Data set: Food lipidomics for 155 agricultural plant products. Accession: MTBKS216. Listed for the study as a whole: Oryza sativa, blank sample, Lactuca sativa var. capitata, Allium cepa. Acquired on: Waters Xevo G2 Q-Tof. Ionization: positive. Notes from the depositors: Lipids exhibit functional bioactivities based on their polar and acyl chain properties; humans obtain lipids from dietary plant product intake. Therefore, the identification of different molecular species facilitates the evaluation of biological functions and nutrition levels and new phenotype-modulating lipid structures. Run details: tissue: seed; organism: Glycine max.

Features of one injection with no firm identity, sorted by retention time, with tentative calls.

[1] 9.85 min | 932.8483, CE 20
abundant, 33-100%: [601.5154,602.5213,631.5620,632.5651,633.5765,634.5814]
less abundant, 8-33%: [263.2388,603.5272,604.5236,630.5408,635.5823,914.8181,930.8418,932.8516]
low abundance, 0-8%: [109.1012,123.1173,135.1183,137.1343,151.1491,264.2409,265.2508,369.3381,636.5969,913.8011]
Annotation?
Best ion formula, uncertain: C59H112NO6+. The selected precursor is its M+2 isotope peak.

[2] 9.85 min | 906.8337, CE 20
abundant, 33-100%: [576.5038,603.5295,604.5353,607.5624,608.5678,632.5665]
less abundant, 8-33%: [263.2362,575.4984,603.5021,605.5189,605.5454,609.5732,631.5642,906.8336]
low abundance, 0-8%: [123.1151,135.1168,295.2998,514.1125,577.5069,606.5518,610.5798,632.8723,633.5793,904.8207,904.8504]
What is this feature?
Best ion formula, uncertain: C57H110NO6+. The selected precursor is its M+2 isotope peak.

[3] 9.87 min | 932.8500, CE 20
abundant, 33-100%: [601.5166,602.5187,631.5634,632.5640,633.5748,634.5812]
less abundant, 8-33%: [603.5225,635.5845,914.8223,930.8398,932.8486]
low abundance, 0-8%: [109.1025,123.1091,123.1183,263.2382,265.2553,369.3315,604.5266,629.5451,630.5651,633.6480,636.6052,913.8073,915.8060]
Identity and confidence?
Composition C59H112NO6+; not identified further. The selected precursor is its M+2 isotope peak.

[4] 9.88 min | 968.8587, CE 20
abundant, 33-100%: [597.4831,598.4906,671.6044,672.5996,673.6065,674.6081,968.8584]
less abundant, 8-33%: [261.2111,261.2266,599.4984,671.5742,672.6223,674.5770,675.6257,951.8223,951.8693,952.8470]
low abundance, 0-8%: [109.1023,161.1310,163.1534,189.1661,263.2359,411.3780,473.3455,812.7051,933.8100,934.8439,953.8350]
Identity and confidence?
Composition C62H114NO6+; not identified further. A better scan would help confirm this.

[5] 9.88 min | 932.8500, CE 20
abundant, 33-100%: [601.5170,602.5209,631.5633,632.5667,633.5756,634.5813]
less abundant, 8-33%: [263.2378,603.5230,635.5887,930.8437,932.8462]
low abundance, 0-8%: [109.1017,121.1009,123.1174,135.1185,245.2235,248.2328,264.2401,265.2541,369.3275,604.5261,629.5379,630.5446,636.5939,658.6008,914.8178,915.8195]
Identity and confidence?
Composition C59H112NO6+; not identified further. The selected precursor is its M+2 isotope peak.

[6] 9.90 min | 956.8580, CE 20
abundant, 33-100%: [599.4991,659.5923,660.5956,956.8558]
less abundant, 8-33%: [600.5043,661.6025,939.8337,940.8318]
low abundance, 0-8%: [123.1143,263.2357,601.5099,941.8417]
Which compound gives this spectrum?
Composition C61H114NO6+; not identified further.

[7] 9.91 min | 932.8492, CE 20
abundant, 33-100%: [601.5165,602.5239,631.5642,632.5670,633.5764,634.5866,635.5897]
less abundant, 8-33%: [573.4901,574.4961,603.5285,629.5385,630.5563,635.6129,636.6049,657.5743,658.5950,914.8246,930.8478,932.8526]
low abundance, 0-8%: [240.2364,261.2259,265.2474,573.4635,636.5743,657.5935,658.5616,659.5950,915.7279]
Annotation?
Best ion formula, uncertain: C59H112NO6+.

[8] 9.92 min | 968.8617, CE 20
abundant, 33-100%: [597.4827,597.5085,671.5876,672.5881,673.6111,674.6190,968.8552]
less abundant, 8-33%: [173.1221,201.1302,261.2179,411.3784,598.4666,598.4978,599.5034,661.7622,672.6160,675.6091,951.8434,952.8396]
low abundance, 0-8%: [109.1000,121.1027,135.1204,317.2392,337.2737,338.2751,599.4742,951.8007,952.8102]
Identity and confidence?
No formula scored well. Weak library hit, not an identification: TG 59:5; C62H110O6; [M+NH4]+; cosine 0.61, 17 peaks.

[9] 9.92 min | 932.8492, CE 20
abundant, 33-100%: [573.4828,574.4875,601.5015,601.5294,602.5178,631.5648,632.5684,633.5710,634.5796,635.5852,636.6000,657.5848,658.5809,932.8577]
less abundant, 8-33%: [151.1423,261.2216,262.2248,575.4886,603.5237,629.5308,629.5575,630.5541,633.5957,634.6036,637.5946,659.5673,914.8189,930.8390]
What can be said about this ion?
Best ion formula, uncertain: C59H112NO6+. Likely class: Glycerolipids. The selected precursor is its M+2 isotope peak. (p = 0.88)

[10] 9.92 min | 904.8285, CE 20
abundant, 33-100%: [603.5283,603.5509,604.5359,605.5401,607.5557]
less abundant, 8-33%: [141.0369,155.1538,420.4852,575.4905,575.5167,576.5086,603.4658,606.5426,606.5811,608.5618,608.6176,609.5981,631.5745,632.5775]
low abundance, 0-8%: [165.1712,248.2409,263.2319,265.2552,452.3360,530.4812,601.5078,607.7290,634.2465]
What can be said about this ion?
Composition C57H110NO6+; not identified further. A better scan would help confirm this.

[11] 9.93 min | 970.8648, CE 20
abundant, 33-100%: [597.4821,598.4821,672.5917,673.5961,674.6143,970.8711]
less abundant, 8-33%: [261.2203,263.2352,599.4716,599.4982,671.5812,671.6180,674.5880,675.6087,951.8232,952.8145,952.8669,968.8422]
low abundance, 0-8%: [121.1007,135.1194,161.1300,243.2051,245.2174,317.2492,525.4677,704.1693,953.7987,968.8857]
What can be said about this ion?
Composition C62H114NO6+; not identified further. The selected precursor is its M+2 isotope peak.

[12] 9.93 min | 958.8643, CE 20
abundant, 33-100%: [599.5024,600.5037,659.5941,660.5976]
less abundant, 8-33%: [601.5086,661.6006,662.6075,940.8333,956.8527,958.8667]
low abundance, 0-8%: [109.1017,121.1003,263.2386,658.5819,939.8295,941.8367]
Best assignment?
Composition C61H114NO6+; not identified further. The selected precursor is its M+2 isotope peak.

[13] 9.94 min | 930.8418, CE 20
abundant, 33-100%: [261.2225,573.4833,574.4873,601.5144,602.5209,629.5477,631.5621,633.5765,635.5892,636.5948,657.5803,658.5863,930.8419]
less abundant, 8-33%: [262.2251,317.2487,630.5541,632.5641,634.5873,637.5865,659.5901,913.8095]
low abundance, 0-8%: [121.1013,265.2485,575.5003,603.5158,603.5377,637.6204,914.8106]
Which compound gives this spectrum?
Composition C59H112NO6+; not identified further. A better scan would help confirm this.

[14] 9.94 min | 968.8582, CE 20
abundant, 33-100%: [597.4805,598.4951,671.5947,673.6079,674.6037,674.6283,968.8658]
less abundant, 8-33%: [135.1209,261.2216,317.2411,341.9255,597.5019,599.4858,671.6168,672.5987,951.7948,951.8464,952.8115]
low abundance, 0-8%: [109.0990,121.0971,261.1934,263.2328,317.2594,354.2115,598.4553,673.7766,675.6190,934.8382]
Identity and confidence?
Composition C62H114NO6+; not identified further. A better scan would help confirm this.

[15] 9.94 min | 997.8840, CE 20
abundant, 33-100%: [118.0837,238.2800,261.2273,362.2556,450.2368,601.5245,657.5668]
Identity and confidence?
Composition C63H117N2O6+; not identified further. This ion alone may not settle the call.

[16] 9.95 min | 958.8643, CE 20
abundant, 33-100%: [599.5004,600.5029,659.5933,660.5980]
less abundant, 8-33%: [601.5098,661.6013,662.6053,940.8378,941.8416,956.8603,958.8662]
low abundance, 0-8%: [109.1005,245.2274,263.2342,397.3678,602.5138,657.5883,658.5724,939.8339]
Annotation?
Composition C61H114NO6+; not identified further. The selected precursor is its M+2 isotope peak.

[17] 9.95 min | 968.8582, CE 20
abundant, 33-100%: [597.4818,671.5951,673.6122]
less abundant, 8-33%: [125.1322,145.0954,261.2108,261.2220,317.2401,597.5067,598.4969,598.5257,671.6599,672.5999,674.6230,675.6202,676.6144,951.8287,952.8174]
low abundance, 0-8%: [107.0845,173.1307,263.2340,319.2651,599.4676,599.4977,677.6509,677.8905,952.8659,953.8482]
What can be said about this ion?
Best ion formula, uncertain: C62H114NO6+.
Assigned peaks: 125.1322 C9H17+ | 261.2220 C18H29O+ | 319.2651 C21H35O2+ | 597.5067 C36H69O6+ | 598.4969 C39H66O4+• | 599.4676 C38H63O5+ | 671.5951 C44H79O4+ | 673.6122 C44H81O4+ | 674.6230 C44H82O4+• | 675.6202 C43H81NO4+•

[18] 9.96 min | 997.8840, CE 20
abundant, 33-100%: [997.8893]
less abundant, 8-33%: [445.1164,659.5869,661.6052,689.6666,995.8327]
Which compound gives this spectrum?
Composition C63H117N2O6+; not identified further. This ion alone may not settle the call. (p = 0.92).
Assigned peaks: 659.5869 C42H77NO4+• | 661.6052 C38H81N2O6+ | 997.8893 C63H117N2O6+ (precursor)

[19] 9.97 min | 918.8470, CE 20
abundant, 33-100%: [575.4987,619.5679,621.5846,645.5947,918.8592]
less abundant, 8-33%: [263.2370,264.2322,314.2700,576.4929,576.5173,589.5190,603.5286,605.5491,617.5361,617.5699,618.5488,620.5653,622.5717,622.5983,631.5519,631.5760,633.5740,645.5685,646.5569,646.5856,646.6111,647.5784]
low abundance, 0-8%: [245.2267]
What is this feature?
Composition C58H112NO6+; not identified further. Likely class: Glycerolipids. (p = 0.92).
Assigned peaks: 245.2267 C18H29+ | 263.2370 C18H31O+ | 264.2322 C17H30NO+ | 314.2700 C18H36NO3+ | 576.5173 C33H70NO6+ | 589.5190 C38H69O4+ | 605.5491 C39H73O4+ | 617.5361 C39H71NO4+• | 617.5699 C37H77O6+ | 618.5488 C39H72NO4+ | 619.5679 C40H75O4+ | 621.5846 C40H77O4+ | 631.5519 C40H73NO4+• | 645.5685 C41H75NO4+• | 646.5569 C41H74O5+• | 646.5856 C42H78O4+• | 646.6111 C42H80NO3+ | 918.8592 C58H112NO6+ (precursor)
